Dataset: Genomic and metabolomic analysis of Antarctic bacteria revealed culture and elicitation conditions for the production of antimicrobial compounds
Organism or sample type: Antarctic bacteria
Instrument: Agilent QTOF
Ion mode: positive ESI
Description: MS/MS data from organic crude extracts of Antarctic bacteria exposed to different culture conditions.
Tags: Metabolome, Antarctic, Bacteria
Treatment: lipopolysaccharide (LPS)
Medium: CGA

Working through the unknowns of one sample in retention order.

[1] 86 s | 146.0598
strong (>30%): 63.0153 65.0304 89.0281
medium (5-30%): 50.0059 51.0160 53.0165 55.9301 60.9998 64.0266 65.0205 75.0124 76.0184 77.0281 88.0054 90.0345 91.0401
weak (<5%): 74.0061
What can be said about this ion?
The ion is C9H8NO+. This scan alone may not settle the call. Some main peaks are unassigned, so the spectrum may be mixed.

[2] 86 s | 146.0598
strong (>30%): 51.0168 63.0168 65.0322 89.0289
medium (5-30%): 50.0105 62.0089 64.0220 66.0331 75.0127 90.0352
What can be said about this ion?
The ion is C9H8NO+. This scan alone may not settle the call. Some main peaks are unassigned, so the spectrum may be mixed.

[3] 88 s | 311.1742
strong (>30%): 154.0637 [C11H8N+] 155.0690 181.0759 [C12H9N2+] 182.0805
medium (5-30%): 70.0272 [C3H4NO+] 77.0407 114.0390 115.0534 [C9H7+] 116.0537 123.8977 127.0545 [C10H7+] 128.0499 [C9H6N+] 129.0525 130.0632 [C9H8N+] 140.0532 144.0393 166.0680 167.0603 [C11H7N2+] 168.0651 180.0649 183.0829 195.0882 196.0866
weak (<5%): 71.0291 83.0121 [C4H3O2+] 89.0374 [C7H5+] 106.0645 [C7H8N+] 129.0696 [C10H9+] 141.0535 156.0723 168.0882 169.0773 193.0736 206.0872 266.0802 281.0864
Which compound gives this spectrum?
C19H23N2O2+; most likely C19H22N2O2 as [M+H]+. No structure assigned. Estimated probability 0.76.
Candidates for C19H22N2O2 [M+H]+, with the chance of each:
- O=C(O)CCCCCCCc1nccc2c1[nH]c1ccccc12 (in silico), p=0.08
- CC(C)(O)C1CCC(Cc2nccc3c2[nH]c2ccccc23)O1, p=0.06
- n-pentyl beta-carboline-1-propionate, CCCCCOC(=O)CCc1nccc2c1[nH]c1ccccc12, p=0.06
- not listed, p=0.80

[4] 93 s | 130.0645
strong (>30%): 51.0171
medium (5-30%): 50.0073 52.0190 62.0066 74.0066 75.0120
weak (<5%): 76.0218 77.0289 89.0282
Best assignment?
Best ion formula, uncertain: C9H8N+. Some main peaks are unassigned, so the spectrum may be mixed.

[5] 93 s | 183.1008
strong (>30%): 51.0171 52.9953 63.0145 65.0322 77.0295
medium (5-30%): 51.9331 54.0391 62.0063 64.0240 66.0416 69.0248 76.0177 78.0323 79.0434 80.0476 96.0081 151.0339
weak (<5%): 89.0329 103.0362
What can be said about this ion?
Best ion formula, uncertain: C10H15O3+. This scan alone may not settle the call. Some main peaks are unassigned, so the spectrum may be mixed.

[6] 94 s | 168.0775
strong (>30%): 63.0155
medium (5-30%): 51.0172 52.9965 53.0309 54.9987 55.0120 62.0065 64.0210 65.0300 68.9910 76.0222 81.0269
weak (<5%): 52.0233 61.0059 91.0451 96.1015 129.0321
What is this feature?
Best ion formula, uncertain: C7H10N3O2+. This scan alone may not settle the call. Some main peaks are unassigned, so the spectrum may be mixed.

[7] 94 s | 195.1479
strong (>30%): 51.0228 [C4H3+]
medium (5-30%): 52.0168 [C3H2N+] 63.0223 [C5H3+] 65.0377 [C5H5+] 77.0390 [C6H5+] 79.0509 120.0239 127.0542
weak (<5%): 53.0374 64.0301
Best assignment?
Best ion formula, uncertain: C11H19N2O+. Estimated probability 0.68.

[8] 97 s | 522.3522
strong (>30%): 60.0558 72.0502 86.0610 [C4H8NO+] 104.0628 124.9470
medium (5-30%): 56.0256 57.0462 67.0274 69.0417 71.0433 71.0525 87.0621 95.0444 98.9426 105.0636 183.9979
weak (<5%): 55.0310 57.0113 58.0416 83.0487 85.0282 97.0241 105.0221 119.0354 130.0085 145.9977 146.0322 165.9886 187.9338 196.9705 211.9792 270.9784
Identity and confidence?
The ion is C26H53NO7P+. Likely class: Glycerophospholipids. This scan alone may not settle the call. Estimated probability 0.97.

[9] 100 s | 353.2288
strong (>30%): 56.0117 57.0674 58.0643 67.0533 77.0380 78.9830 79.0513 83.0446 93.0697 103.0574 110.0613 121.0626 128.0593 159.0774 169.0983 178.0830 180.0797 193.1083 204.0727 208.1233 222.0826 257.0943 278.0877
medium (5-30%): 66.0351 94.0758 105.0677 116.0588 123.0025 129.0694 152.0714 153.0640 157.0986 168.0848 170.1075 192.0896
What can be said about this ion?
Best ion formula, uncertain: C20H33O5+. This scan alone may not settle the call. Some main peaks are unassigned, so the spectrum may be mixed.

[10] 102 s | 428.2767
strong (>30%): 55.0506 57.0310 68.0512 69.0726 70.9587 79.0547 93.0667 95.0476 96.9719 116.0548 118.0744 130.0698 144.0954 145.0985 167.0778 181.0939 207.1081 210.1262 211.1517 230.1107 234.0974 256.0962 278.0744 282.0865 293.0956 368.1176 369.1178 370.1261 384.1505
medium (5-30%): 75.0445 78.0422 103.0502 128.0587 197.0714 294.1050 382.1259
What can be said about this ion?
By mass alone: 79.0547 C6H7+, 75.0445 C3H7O2+.

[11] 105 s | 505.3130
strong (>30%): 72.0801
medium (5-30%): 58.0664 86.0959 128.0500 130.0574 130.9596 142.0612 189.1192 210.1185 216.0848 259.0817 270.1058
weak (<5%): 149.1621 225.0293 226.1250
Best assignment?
By mass alone: 86.0959 C5H12N+, 72.0801 C4H10N+, 58.0664 C3H8N+. Possible markers: 86.0959 (leucine or isoleucine immonium).

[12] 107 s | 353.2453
strong (>30%): 55.0538 [C4H7+] 91.0540 [C7H7+] 105.0679 [C8H9+] 129.0672 142.0766 153.0692 [C12H9+] 154.0741 155.0829
medium (5-30%): 65.0422 67.0532 [C5H7+] 77.0383 [C6H5+] 79.0547 [C6H7+] 93.0672 104.0586 116.0591 117.0674 119.0822 127.0504 128.0595 130.0762 131.0815 141.0746 143.0851 [C11H11+] 156.0917 166.0732 167.0844 [C13H11+] 168.0859 169.1044 178.0739 179.0859 [C14H11+] 180.0921 181.0969 191.0913 194.1064 195.1164 [C15H15+] 199.1147
Which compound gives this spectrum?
Best ion formula, uncertain: C24H33O2+. Estimated probability 0.88.
Candidates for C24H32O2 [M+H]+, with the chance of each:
- CC(C=CC1CC1(C)c1ccc2c(c1)C(C)(C)CCC2(C)C)=CC(=O)O, p=0.22
- CCOC(=O)C=C(C)C=CC1=C(C#CC2=C(C)CCCC2(C)C)CCC1, p=0.05
- COC(=O)C1CCC2CCC3C(=C2C1)C=CC1=C2CCCCC2CCC13, p=0.04
- not listed, p=0.69

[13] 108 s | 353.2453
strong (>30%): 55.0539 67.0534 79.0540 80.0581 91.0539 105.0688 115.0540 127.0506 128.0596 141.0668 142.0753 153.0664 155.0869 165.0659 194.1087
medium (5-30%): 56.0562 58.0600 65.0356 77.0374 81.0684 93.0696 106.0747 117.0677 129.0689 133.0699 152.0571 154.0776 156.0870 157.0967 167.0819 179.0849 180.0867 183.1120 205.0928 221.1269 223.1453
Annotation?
The ion is C24H33O2+. This scan alone may not settle the call. Some main peaks are unassigned, so the spectrum may be mixed.

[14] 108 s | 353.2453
strong (>30%): 55.0529 [C4H7+] 77.0383 [C6H5+] 79.0531 [C6H7+] 81.0678 91.0532 [C7H7+] 105.0684 [C8H9+] 128.0630 129.0672 130.0742 141.0688 [C11H9+] 142.0772 143.0806 155.0886 167.0856 [C13H11+] 179.0814
medium (5-30%): 67.0531 [C5H7+] 69.0297 93.0655 115.0524 [C9H7+] 117.0687 [C9H9+] 119.0814 131.0840 [C10H11+] 133.0990 145.1002 [C11H13+] 152.0598 153.0733 154.0765 156.0936 157.0958 165.0199 165.0668 169.0952 178.0776 184.1126 193.0974 203.0812
What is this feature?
Best ion formula, uncertain: C24H33O2+. Estimated probability 0.88.
Candidates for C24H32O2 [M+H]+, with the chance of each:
- CC(C=CC1CC1(C)c1ccc2c(c1)C(C)(C)CCC2(C)C)=CC(=O)O, p=0.22
- CCOC(=O)C=C(C)C=CC1=C(C#CC2=C(C)CCCC2(C)C)CCC1, p=0.05
- COC(=O)C1CCC2CCC3C(=C2C1)C=CC1=C2CCCCC2CCC13, p=0.04
- not listed, p=0.69

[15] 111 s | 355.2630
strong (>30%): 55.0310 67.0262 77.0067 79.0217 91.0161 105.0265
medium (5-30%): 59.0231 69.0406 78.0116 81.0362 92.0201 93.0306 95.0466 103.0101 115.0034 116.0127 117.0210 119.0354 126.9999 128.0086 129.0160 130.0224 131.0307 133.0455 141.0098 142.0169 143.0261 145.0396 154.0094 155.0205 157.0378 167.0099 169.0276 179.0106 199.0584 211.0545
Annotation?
Best ion formula, uncertain: C24H35O2+. Another ion of the same compound would help confirm this. Some main peaks are unassigned, so the spectrum may be mixed.

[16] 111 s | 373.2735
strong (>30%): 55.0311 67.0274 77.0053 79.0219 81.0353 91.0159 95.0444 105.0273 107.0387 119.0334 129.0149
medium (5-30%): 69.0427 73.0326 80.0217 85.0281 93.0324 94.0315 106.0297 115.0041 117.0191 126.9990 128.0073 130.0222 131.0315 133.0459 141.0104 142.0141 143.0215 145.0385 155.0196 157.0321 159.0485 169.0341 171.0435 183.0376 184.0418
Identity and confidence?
The ion is C24H37O3+. This scan alone may not settle the call. Some main peaks are unassigned, so the spectrum may be mixed.
